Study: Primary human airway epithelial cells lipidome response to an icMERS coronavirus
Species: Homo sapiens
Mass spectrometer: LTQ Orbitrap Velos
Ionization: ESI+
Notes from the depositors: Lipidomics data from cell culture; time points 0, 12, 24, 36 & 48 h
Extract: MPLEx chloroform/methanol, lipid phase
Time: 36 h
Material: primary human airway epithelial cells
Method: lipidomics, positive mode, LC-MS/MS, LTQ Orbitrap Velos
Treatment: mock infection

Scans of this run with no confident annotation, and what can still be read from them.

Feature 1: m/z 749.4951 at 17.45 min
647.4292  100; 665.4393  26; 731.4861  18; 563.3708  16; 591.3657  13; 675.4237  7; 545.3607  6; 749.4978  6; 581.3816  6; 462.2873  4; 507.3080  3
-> Precursor loses H2O to 731.4861. Candidate ion formulas, none certain: C41H69N2O10+ 0.45.

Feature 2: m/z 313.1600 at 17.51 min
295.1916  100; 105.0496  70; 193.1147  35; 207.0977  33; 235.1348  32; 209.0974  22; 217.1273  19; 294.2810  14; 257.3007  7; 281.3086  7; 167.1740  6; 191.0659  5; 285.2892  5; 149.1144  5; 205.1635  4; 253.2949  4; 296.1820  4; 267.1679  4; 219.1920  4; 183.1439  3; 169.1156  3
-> The ion is C23H21O+. This scan alone may not settle the call. Some main peaks are unassigned, so the spectrum may be mixed.

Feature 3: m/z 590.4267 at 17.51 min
133.0861  100; 291.2322  81 "C19H31O2+"; 247.2059  41 "C17H27O+"; 165.0913  32 "C10H13O2+"; 177.1123  25; 121.0650  24 "C8H9O+"; 209.1174  13 "C12H17O3+"; 147.0806  10 "C10H11O+"; 447.2592  7 "C22H39O9+"; 335.2584  6; 131.0704  6 "C6H11O3+"; 273.2220  5 "C19H29O+"; 191.1070  5 "C12H15O2+"; 573.3995  4 "C31H57O9+ (NH3 lost)"; 149.0962  4; 221.1384  3; 163.1121  3
-> Tentatively CCCCCCCCCc1ccc(OCCOCCOCCOCCOCCOCCOCCOCCO)cc1 or a related isomer (C31H56O9, [M+NH4]+). Estimated probability 0.52.
Possible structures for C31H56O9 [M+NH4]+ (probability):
  CCCCCCCCCc1ccc(OCCOCCOCCOCCOCCOCCOCCOCCO)cc1: 0.18
  CCCCCCC(C)(C)c1ccc(OCCOCCOCCOCCOCCOCCOCCOCCO)cc1: 0.06
  CCC(C)CCC(CC)c1ccc(OCCOCCOCCOCCOCCOCCOCCOCCO)cc1: 0.04
  CCCCC(CCCC)c1ccc(OCCOCCOCCOCCOCCOCCOCCOCCO)cc1: 0.04
  CCCCCC(C)(CC)c1ccc(OCCOCCOCCOCCOCCOCCOCCOCCO)cc1: 0.03
  none of these: 0.65

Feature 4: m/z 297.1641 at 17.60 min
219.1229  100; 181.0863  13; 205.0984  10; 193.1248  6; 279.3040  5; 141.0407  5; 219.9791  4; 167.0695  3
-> The ion is C23H21+. This scan alone may not settle the call. Some main peaks are unassigned, so the spectrum may be mixed.

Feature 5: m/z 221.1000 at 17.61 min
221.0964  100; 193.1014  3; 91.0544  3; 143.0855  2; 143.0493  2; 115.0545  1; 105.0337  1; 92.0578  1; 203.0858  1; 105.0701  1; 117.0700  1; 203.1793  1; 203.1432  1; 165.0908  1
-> Small ions: 143.0855 C11H11+, 117.0700 C9H9+, 115.0545 C9H7+, 105.0701 C8H9+, 91.0544 C7H7+.

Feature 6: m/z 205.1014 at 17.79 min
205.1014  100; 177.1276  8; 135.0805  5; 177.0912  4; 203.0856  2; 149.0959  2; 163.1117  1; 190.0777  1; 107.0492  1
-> Ion formula probably C16H13+. Another ion of the same compound would help confirm this.

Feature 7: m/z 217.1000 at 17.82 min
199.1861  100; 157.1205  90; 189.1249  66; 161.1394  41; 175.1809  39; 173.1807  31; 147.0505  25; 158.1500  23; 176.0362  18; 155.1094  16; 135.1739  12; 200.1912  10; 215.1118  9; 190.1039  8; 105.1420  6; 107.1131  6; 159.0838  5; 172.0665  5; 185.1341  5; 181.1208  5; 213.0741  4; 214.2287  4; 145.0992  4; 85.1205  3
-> Ion formula probably C17H13+. Possibly formed in the source. Some main peaks are unassigned, so the spectrum may be mixed.

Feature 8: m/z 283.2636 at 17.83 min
227.0834  100; 283.2635  31 "C18H35O2+ precursor"; 109.1014  24 "C8H13+"; 123.1170  24 "C9H15+"; 95.0858  22 "C7H11+"; 151.1483  14 "C11H19+"; 97.1013  14 "C7H13+"; 237.1275  13; 91.0544  13 "C7H7+"; 137.1328  12 "C10H17+"; 163.1485  11; 121.1013  11 "C9H13+"; 247.2435  11 "C18H31+ (2 H2O lost)"; 135.1170  10 "C10H15+"; 149.1330  10 "C11H17+"; 265.2538  9 "C18H33O+ (H2O lost)"; 111.1172  9 "C8H15+"; 177.1635  9; 265.2166  8; 205.1004  8; 171.0247  8; 165.1640  7 "C12H21+"; 191.1795  7; 105.0335  7; 149.0595  7; 114.9616  6; 133.0859  6; 125.0968  5 "C8H13O+"
-> Likely formula C18H34O2 ([M+H]+, ion C18H35O2+). Estimated probability 0.74.

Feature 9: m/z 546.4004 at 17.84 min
133.0861  100; 247.2060  88 "C17H27O+"; 121.0650  78 "C8H9O+"; 291.2323  68 "C19H31O2+"; 165.0914  52 "C10H13O2+"; 147.0806  24 "C10H11O+"; 177.1124  18; 209.1177  13 "C12H17O3+"; 207.9987  11; 339.2898  8 "C21H39O3+"; 163.1121  7 "C11H15O+"; 184.0736  7; 149.0963  7 "C10H13O+"; 135.0807  6 "C9H11O+"; 93.0701  5 "C7H9+"; 120.9660  4; 131.0703  4; 459.2512  3; 403.2318  3; 207.1379  3; 91.0544  3
-> Tentatively CCCCCCCCCc1ccc(OCCOCCOCCOCCOCCOCCOCCO)cc1 or a related isomer (C29H52O8, [M+NH4]+). Estimated probability 0.51.
Possible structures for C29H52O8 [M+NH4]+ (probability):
  CCCCCCCCCc1ccc(OCCOCCOCCOCCOCCOCCOCCO)cc1: 0.13
  CCCCCCC(C)(C)c1ccc(OCCOCCOCCOCCOCCOCCOCCO)cc1: 0.13
  none of these: 0.74

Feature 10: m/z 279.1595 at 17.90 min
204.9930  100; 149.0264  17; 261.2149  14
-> The ion is C16H23O4+. This scan alone may not settle the call. Some main peaks are unassigned, so the spectrum may be mixed.

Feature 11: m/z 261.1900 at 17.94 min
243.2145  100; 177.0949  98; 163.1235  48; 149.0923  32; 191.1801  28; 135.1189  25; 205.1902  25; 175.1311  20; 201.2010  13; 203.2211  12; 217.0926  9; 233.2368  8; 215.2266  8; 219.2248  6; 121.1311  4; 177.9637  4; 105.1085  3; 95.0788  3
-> No confident match or formula.

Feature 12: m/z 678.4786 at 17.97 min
133.0861  100 "C6H13O3+"; 291.2322  68 "C19H31O2+"; 247.2058  46 "C17H27O+"; 177.1123  24 "C8H17O4+"; 165.0912  21 "C10H13O2+"; 121.0650  21 "C8H9O+"; 147.0805  15 "C10H11O+"; 149.0961  9 "C10H13O+"; 209.1173  9 "C12H17O3+"; 131.0704  8 "C6H11O3+"; 273.2222  6 "C19H29O+"; 191.1072  6 "C12H15O2+"; 163.1120  5 "C11H15O+"; 135.0804  5 "C9H11O+"; 184.0734  5; 175.0967  4; 335.2582  4; 193.1225  4; 221.1390  3
-> Tentatively CCCCCCCCCc1ccc(OCCOCCOCCOCCOCCOCCOCCOCCOCCOCCO)cc1 or a related isomer (C35H64O11, [M+NH4]+). Class: Phenol ethers. Estimated probability 0.53.
Possible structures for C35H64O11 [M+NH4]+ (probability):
  CCCCCCCCCc1ccc(OCCOCCOCCOCCOCCOCCOCCOCCOCCOCCO)cc1: 0.19
  CC(C)CC(C)CC(C)c1ccc(OCCOCCOCCOCCOCCOCCOCCOCCOCCOCCO)cc1: 0.06
  CCC(C)CCC(CC)c1ccc(OCCOCCOCCOCCOCCOCCOCCOCCOCCOCCO)cc1: 0.06
  CCCCCCC(C)(C)c1ccc(OCCOCCOCCOCCOCCOCCOCCOCCOCCOCCO)cc1: 0.04
  CC(C)CCCCCCc1ccc(OCCOCCOCCOCCOCCOCCOCCOCCOCCOCCO)cc1: 0.03
  none of these: 0.62

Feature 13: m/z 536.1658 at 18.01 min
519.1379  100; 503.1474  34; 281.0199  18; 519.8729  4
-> Likely siloxane background ion. This scan alone may not settle the call. Estimated probability 0.93.

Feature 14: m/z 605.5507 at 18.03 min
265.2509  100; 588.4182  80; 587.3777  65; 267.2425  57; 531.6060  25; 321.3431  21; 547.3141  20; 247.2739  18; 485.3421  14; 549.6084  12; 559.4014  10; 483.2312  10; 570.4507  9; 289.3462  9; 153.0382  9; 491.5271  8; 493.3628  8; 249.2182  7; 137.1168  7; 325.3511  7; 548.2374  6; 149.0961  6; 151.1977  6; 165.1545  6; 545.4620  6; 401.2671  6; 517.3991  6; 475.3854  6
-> The ion is C39H73O4+. This scan alone may not settle the call.

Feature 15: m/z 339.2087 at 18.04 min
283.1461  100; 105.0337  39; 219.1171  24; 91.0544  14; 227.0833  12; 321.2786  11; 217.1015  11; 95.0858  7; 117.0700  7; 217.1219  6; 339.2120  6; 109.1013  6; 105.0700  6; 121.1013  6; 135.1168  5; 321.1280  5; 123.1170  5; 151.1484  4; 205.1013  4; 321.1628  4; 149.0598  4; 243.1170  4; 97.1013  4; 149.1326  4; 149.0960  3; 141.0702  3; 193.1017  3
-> Precursor loses C4H8 to 283.1461. Small ions: 135.1168 C10H15+, 121.1013 C9H13+, 117.0700 C9H9+, 109.1013 C8H13+, 105.0700 C8H9+, 95.0858 C7H11+, 91.0544 C7H7+.
